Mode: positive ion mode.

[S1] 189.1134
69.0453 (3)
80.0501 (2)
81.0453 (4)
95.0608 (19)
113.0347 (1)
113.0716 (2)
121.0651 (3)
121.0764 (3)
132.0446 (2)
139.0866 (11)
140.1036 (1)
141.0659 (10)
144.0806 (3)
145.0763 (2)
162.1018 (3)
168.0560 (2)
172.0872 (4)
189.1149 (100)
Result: Possibly a dimer of the ion at 95.0608. Neutral losses: NH3 to 172.0872, HCN to 162.1018. By mass alone: 172.0872 C10H10N3+, 145.0763 C9H9N2+, 144.0806 C10H10N+, 121.0764 C7H9N2+, 121.0651 C8H9O+, 113.0716 C5H9N2O+, 95.0608 C5H7N2+, 81.0453 C4H5N2+, 69.0453 C3H5N2+. No confident formula. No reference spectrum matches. Retention 0.6 min.

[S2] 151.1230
67.0548 (1) = C5H7+ (C4H8N2 lost)
81.0704 (1) = C6H9+ (C3H6N2 lost)
91.0546 (1) = C7H7+ (C2H8N2 lost)
93.0701 (2) = C7H9+ (C2H6N2 lost)
95.0495 (1)
95.0861 (2) = C7H11+ (C2H4N2 lost)
100.0247 (1)
105.0699 (2) = C8H9+ (CH6N2 lost)
107.0861 (4) = C8H11+ (CH4N2 lost)
108.0815 (1) = C7H10N+ (C2H5N lost)
109.0649 (2)
109.0764 (1) = C6H9N2+ (C3H6 lost)
116.9661 (2)
117.9659 (1)
123.0918 (1) = C7H11N2+ (C2H4 lost)
128.0193 (3)
134.0963 (1) = C9H12N+ (NH3 lost)
151.1230 (100) = C9H15N2+ (precursor)
Result: Likely formula C9H14N2 ([M+H]+, ion C9H15N2+). A better scan would help confirm this. Confidence 0.76. Retention 0.6 min.

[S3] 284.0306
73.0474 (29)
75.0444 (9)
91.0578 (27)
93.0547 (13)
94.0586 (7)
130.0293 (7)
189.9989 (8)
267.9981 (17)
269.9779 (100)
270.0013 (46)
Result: By mass alone: 75.0444 C3H7O2+. No confident formula. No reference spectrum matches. Retention 0.1 min.

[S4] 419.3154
57.0706 (60) = C4H9+
69.0041 (5)
71.0861 (100) = C5H11+
85.1015 (48) = C6H13+
92.1293 (7)
107.9743 (6)
149.0233 (85) = C8H5O3+
219.9660 (27)
222.1922 (7)
404.1663 (6)
Result: Likely formula C26H42O4 ([M+H]+, ion C26H43O4+). Confidence 0.96. Retention 1.1 min.
Ranked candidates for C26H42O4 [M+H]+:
Diisononyl phthalate, CC(C)CCCCCCOC(=O)c1ccccc1C(=O)OCCCCCCC(C)C: 30%
Bis(3,5,5-trimethylhexyl) phthalate, CC(CCOC(=O)c1ccccc1C(=O)OCCC(C)CC(C)(C)C)CC(C)(C)C: 5%
bis(2,4-dimethylheptyl) benzene-1,2-dicarboxylate, CCCC(C)CC(C)COC(=O)c1ccccc1C(=O)OCC(C)CC(C)CCC: 3%
other: 62%

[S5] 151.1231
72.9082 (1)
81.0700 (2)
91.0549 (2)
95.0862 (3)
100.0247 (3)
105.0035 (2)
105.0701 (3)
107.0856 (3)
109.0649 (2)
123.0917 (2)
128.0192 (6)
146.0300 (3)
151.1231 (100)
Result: Ion formula probably C9H15N2+. This spectrum alone may not be enough to confirm it. Retention 1.1 min.

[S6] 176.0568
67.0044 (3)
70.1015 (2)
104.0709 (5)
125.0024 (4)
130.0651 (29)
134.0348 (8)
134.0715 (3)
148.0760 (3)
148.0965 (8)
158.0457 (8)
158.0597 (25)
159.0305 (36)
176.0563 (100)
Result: Likely N#Cc1c[nH]c2nc(N)[nH]c(=O)c12 (C7H5N5O, [M+H]+). Retention 0.7 min.

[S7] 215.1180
55.0547 (5) = C4H7+
56.0501 (5) = C3H6N+
58.0658 (5) = C3H8N+
69.0703 (6) = C5H9+
74.0970 (19)
83.0857 (5) = C6H11+
85.0401 (8) = C3H5N2O+
86.0966 (11)
97.1010 (5)
101.0711 (5) = C4H9N2O+
141.0657 (15)
141.1021 (16)
164.0268 (4)
169.1342 (11)
170.0965 (8) = C12H12N+ (CH3NO lost)
187.1232 (53) = C12H15N2+ (CO lost)
197.1280 (9)
215.1168 (100) = C13H15N2O+ (precursor)
Result: Ion formula probably C13H15N2O+. Confidence 0.88. Retention 1.0 min.

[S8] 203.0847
81.0450 (4) = C4H5N2+
83.0609 (15) = C4H7N2+
84.0448 (4) = C4H6NO+
99.0557 (17) = C4H7N2O+
113.0861 (3)
121.0652 (15) = C8H9O+ (H6N2OS lost)
127.0498 (8) = C5H7N2O2+ (C3H8S lost)
127.0869 (20) = C6H11N2O+ (C2H4OS lost)
155.0815 (100) = C7H11N2O2+ (CH4S lost)
203.0825 (9)
Result: Likely formula C8H14N2O2S ([M+H]+, ion C8H15N2O2S+). Confidence 0.83. Retention 0.7 min.
Ranked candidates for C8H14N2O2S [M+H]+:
3-methyl-6-(2-methylsulfanylethyl)piperazine-2,5-dione, CSCCC1NC(=O)C(C)NC1=O (in silico): 16%
other: 84%

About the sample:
Sample origin: Escherichia coli
Mass spectrometer: Q Exactive HF
Preparation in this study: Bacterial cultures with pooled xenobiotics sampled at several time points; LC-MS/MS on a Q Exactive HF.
Time: time point 9
Method: Q Exactive HF
Data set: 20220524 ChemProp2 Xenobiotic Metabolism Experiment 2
